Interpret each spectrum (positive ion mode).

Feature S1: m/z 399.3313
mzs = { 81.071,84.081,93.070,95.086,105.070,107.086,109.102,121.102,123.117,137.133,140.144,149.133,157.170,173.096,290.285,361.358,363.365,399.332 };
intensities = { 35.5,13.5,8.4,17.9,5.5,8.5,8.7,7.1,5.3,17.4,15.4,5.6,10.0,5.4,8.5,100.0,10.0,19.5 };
Fragments with one fitting formula: 157.170 C9H21N2+, 149.133 C11H17+, 140.144 C9H18N+, 137.133 C10H17+, 123.117 C9H15+, 121.102 C9H13+, 109.102 C8H13+, 107.086 C8H11+, 105.070 C8H9+, 95.086 C7H11+, 93.070 C7H9+, 84.081 C5H10N+, 81.071 C6H9+. Formula: undetermined. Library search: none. RT = 492 s

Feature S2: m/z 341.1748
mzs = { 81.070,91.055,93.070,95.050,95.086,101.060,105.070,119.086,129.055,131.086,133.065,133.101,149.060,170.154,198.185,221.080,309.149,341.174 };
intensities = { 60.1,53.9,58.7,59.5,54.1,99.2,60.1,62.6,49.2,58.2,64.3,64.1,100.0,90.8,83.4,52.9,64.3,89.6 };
Ion formula probably C21H25O4+. (p = 0.85). RT = 631 s.
Peak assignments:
81.070 C6H9+
91.055 C7H7+
93.070 C7H9+
95.050 C6H7O+
95.086 C7H11+
101.060 C5H9O2+
105.070 C8H9+
119.086 C9H11+
129.055 C6H9O3+
131.086 C10H11+
133.065 C9H9O+
149.060 C9H9O2+ (C12H16O2 lost)
309.149 C20H21O3+ (CH4O lost)
341.174 precursor

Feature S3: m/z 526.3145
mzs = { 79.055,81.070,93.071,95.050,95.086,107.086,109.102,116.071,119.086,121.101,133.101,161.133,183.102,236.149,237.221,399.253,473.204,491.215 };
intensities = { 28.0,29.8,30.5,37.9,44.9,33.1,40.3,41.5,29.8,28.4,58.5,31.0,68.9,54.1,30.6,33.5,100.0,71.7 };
Fragments with one fitting formula: 161.133 C12H17+, 121.101 C9H13+, 119.086 C9H11+, 116.071 C5H10NO2+, 109.102 C8H13+, 107.086 C8H11+, 95.086 C7H11+, 95.050 C6H7O+, 93.071 C7H9+, 81.070 C6H9+, 79.055 C6H7+. Formula: undetermined. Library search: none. RT = 642 s

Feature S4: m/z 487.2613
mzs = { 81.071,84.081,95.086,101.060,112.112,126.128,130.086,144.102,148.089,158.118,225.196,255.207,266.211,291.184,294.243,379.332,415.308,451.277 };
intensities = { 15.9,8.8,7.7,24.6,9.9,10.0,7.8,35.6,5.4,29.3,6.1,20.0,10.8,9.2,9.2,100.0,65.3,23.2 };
Fragments with one fitting formula: 158.118 C8H16NO2+, 144.102 C7H14NO2+, 130.086 C6H12NO2+, 126.128 C8H16N+, 112.112 C7H14N+, 101.060 C5H9O2+, 95.086 C7H11+, 84.081 C5H10N+, 81.071 C6H9+. Formula: undetermined. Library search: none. RT = 414 s

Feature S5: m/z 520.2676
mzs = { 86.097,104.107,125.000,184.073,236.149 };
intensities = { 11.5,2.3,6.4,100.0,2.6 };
Fragments with one fitting formula: 86.097 C5H12N+. Ranked ion formulas (unconfirmed): C24H43NO9P+ (96% of fragment height). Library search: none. RT = 597 s

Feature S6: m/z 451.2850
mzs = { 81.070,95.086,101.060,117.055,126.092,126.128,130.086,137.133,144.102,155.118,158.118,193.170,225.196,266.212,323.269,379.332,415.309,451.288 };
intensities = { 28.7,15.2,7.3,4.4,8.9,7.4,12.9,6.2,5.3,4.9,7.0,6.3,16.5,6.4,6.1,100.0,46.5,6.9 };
Mass differences fit HCl to 415.309. Fragments with one fitting formula: 158.118 C8H16NO2+, 144.102 C7H14NO2+, 137.133 C10H17+, 130.086 C6H12NO2+, 126.128 C8H16N+, 126.092 C7H12NO+, 101.060 C5H9O2+, 95.086 C7H11+, 81.070 C6H9+. Formula: undetermined. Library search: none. RT = 389 s

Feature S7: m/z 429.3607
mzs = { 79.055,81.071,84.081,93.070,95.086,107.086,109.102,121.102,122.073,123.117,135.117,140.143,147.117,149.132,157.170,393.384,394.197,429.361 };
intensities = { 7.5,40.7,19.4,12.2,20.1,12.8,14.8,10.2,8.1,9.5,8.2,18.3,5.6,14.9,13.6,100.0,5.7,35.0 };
Mass differences fit HCl to 393.384. Fragments with one fitting formula: 157.170 C9H21N2+, 149.132 C11H17+, 147.117 C11H15+, 140.143 C9H18N+, 135.117 C10H15+, 123.117 C9H15+, 121.102 C9H13+, 109.102 C8H13+, 107.086 C8H11+, 95.086 C7H11+, 93.070 C7H9+, 84.081 C5H10N+, 81.071 C6H9+. Often a marker: 84.081 (lysine or pipecolate immonium); isomers are possible. Formula: undetermined. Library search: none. RT = 445 s

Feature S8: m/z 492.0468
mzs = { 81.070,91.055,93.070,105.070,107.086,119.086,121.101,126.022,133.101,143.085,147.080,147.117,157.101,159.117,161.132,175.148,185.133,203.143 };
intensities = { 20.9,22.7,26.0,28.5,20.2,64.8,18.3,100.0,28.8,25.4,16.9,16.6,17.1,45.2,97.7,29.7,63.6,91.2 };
Fragments with one fitting formula: 161.132 C12H17+, 159.117 C12H15+, 157.101 C12H13+, 147.117 C11H15+, 147.080 C10H11O+, 143.085 C11H11+, 121.101 C9H13+, 119.086 C9H11+, 107.086 C8H11+, 105.070 C8H9+, 93.070 C7H9+, 91.055 C7H7+, 81.070 C6H9+. Often a marker: 91.055 (benzyl or tropylium); isomers are possible. Formula: undetermined. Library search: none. RT = 540 s

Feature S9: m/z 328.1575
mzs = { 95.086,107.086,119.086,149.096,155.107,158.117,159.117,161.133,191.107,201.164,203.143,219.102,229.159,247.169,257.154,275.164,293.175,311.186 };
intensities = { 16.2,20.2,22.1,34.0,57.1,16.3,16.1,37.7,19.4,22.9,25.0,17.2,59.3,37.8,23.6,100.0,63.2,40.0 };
Fragments with one fitting formula: 161.133 C12H17+, 159.117 C12H15+, 155.107 C9H15O2+, 149.096 C10H13O+, 119.086 C9H11+, 107.086 C8H11+, 95.086 C7H11+. Formula: undetermined. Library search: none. RT = 541 s

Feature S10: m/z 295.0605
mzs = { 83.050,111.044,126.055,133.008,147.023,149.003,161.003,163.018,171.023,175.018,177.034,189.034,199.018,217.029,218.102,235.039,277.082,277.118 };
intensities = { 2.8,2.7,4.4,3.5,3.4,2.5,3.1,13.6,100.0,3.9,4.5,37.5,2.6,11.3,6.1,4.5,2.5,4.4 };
Mass differences fit C5H8O4 to 163.018. Ranked ion formulas (unconfirmed): C17H11O5+ (69% of fragment height). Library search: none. RT = 58 s

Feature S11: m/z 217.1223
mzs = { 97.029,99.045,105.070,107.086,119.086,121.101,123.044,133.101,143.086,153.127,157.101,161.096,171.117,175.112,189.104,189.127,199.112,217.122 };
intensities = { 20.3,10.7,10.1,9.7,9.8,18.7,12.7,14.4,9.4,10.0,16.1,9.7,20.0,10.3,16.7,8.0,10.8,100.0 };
Composition C14H17O2+; not identified further. A better scan would help confirm this. (p = 0.98). RT = 580 s.
Peak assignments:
97.029 C5H5O2+ (C9H12 lost)
99.045 C5H7O2+ (C9H10 lost)
105.070 C8H9+ (C6H8O2 lost)
107.086 C8H11+ (C6H6O2 lost)
119.086 C9H11+ (C5H6O2 lost)
121.101 C9H13+ (C5H4O2 lost)
123.044 C7H7O2+ (C7H10 lost)
143.086 C11H11+ (C3H6O2 lost)
157.101 C12H13+ (C2H4O2 lost)
161.096 C11H13O+ (C3H4O lost)
171.117 C13H15+ (CH2O2 lost)
175.112 C12H15O+ (C2H2O lost)
189.127 C13H17O+ (CO lost)
199.112 C14H15O+ (H2O lost)
217.122 precursor

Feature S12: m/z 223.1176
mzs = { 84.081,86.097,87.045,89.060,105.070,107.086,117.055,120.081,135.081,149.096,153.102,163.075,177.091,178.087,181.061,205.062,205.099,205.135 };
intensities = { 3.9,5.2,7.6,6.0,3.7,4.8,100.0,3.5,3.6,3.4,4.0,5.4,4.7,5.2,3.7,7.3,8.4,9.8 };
C9H19O6+; most likely C9H18O6 as [M+H]+. No structure assigned. A better scan would help confirm this. (p = 0.93). RT = 171 s.
Peak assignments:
87.045 C4H7O2+ (C5H12O4 lost)
89.060 C4H9O2+ (C5H10O4 lost)
107.086 C8H11+ (CH8O6 lost)
117.055 C5H9O3+ (C4H10O3 lost)
Possible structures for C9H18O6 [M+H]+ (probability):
methyl 2-[2-[2-(2-hydroxyethoxy)ethoxy]ethoxy]acetate, COC(=O)COCCOCCOCCO 0.20
2-[2-(2-hydroxyethoxy)ethoxy]ethyl 2-methoxyacetate, COCC(=O)OCCOCCOCCO 0.11
other 0.69

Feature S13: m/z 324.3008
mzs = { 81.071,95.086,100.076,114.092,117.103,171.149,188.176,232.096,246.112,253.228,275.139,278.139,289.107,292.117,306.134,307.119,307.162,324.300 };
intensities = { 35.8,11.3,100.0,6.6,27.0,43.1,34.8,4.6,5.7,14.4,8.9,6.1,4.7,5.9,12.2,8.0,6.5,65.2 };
C19H38N3O+; most likely C19H37N3O as [M+H]+. No structure assigned. (p = 0.83). RT = 264 s.
Peak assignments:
81.071 C6H9+
95.086 C7H11+
100.076 C5H10NO+
114.092 C6H12NO+
117.103 C5H13N2O+
171.149 C9H19N2O+ (C10H19N lost)
188.176 C9H22N3O+ (C10H16 lost)
253.228 C15H29N2O+ (C4H9N lost)
324.300 precursor

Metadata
Source given for the study: environmental samples
Instrument: Q Exactive
Preparation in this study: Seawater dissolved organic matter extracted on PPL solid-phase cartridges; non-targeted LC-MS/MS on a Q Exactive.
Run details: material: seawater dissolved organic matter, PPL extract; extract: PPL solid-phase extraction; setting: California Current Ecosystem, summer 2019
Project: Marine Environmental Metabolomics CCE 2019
